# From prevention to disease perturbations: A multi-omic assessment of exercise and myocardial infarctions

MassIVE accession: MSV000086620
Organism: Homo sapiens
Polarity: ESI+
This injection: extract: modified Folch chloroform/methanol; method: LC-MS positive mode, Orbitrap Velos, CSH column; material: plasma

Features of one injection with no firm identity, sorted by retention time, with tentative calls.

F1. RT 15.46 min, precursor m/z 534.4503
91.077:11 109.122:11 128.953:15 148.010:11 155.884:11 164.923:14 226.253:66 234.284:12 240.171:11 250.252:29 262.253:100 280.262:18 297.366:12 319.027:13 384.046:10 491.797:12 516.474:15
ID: Tentative composition C33H60NO4+. Estimated probability 0.76.
Annotated peaks: 280.262 C18H34NO+; 262.253 C18H32N+; 250.252 C17H32N+; 226.253 C15H32N+

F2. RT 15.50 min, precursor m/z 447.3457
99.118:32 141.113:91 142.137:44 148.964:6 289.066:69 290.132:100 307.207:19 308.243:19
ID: Tentative composition C28H47O4+. This scan alone may not settle the call. Much of the strong signal is not assigned to this ion.

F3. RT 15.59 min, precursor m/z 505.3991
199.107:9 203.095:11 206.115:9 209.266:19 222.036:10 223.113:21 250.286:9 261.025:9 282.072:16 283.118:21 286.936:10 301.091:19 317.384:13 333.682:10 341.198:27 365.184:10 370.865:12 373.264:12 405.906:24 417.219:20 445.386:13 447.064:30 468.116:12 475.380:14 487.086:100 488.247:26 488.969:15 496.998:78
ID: Likely siloxane background ion. This scan alone may not settle the call. Estimated probability 0.93.

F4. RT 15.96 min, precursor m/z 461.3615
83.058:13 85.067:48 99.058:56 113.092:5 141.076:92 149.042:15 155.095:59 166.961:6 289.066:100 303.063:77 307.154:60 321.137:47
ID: Composition C29H49O4+; not identified further. This scan alone may not settle the call. Much of the strong signal is not assigned to this ion.

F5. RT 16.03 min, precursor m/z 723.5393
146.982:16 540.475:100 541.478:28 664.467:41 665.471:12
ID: Tentatively the lipid SM 34:2;O2 (C39H77N2O6P, [M+Na]+). Estimated probability 0.53.
Annotated peaks: 664.467 C36H68NNaO6P+ (loss of C3H9N); 146.982 C2H5NaO4P+

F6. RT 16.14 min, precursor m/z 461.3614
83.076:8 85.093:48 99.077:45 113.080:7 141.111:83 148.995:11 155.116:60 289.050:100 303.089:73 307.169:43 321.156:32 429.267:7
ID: Composition C29H49O4+; not identified further. This scan alone may not settle the call. Much of the strong signal is not assigned to this ion.

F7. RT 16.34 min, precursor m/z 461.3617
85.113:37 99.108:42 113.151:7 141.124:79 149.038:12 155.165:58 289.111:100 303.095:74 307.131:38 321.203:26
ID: Tentative composition C29H49O4+. This scan alone may not settle the call. Much of the strong signal is not assigned to this ion.

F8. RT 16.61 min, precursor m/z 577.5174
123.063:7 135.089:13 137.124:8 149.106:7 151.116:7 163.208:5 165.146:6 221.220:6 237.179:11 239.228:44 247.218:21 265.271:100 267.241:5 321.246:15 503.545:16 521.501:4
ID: Composition C37H69O4+; not identified further. This scan alone may not settle the call. Much of the strong signal is not assigned to this ion.

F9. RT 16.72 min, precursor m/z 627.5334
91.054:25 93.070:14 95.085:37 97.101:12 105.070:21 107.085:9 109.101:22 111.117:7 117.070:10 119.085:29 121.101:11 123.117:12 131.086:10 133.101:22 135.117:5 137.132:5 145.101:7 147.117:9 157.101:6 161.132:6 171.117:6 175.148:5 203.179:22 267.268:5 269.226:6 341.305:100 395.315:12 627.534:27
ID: Tentative composition C41H71O4+.
Annotated peaks: 627.534 precursor; 395.315 C24H43O4+; 341.305 C21H41O3+; 269.226 C20H29+; 267.268 C18H35O+; 203.179 C15H23+; 175.148 C13H19+; 171.117 C13H15+; 161.132 C12H17+; 157.101 C12H13+; 147.117 C11H15+; 145.101 C11H13+; 137.132 C10H17+; 135.117 C10H15+; 133.101 C10H13+; 131.086 C10H11+; 123.117 C9H15+; 121.101 C9H13+; 119.085 C9H11+; 117.070 C9H9+; 111.117 C8H15+; 109.101 C8H13+; 107.085 C8H11+; 105.070 C8H9+; 97.101 C7H13+; 95.085 C7H11+; 93.070 C7H9+; 91.054 C7H7+

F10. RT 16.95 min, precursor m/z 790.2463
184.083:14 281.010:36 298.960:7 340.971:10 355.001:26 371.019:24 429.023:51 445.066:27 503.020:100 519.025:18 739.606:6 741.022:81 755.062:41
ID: Likely siloxane background ion. This scan alone may not settle the call. Estimated probability 0.93.

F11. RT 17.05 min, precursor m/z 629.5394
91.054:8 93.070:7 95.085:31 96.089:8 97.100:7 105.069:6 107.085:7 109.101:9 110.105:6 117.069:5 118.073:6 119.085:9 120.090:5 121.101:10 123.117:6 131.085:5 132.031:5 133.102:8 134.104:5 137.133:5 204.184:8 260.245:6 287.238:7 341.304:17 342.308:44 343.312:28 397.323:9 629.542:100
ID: Tentative composition C41H71O4+. The selected precursor is its M+2 isotope peak.

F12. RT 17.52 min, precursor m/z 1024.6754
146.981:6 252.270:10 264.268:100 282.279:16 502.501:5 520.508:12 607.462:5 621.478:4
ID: Tentative composition C52H98NO18+. This scan alone may not settle the call. Estimated probability 0.70.
Annotated peaks: 282.279 C18H36NO+; 264.268 C18H34N+
Structure candidates for C52H97NO18 [M+H]+, most likely first: CCCCCCCCCCCCCC=CC(O)C(COC1OC(CO)C(OC2OC(CO)C(OC3OC(CO)C(O)C(O)C3O)C(O)C2O)C(O)C1O)NC(=O)CCCCCCCCCCCCCCC 0.08; iGb3Cer d18:0/16:1, CCCCCCC=CCCCCCCCC(=O)NC(COC1OC(CO)C(OC2OC(CO)C(O)C(OC3OC(CO)C(O)C(O)C3O)C2O)C(O)C1O)C(O)CCCCCCCCCCCCCCC 0.03; something else 0.89

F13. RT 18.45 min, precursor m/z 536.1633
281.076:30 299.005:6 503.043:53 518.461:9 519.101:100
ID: Likely siloxane background ion. This scan alone may not settle the call. Estimated probability 0.93.

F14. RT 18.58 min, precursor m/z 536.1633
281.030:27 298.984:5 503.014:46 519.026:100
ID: Likely siloxane background ion. This scan alone may not settle the call. Estimated probability 0.93.

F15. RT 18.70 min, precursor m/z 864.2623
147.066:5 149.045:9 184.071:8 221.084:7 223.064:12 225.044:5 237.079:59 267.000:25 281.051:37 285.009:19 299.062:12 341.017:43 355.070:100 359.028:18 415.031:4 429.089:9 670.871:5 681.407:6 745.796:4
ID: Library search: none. No formula scored well. Low-mass fragments fit 149.045 C6H5N4O+, 147.066 C7H7N4+.

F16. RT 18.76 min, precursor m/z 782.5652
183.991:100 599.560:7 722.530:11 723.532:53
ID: Tentative composition C44H81NO8P+.

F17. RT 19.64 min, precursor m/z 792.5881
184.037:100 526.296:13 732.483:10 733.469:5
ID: Tentative composition C46H83NO7P+. Estimated probability 0.74.
Annotated peaks: 184.037 C4H11NO5P+

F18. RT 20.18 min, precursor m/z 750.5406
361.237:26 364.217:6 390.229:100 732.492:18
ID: Composition C43H77NO7P+; not identified further. This scan alone may not settle the call.

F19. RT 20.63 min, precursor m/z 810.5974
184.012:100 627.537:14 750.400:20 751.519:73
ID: Tentative composition C46H85NO8P+. This scan alone may not settle the call.
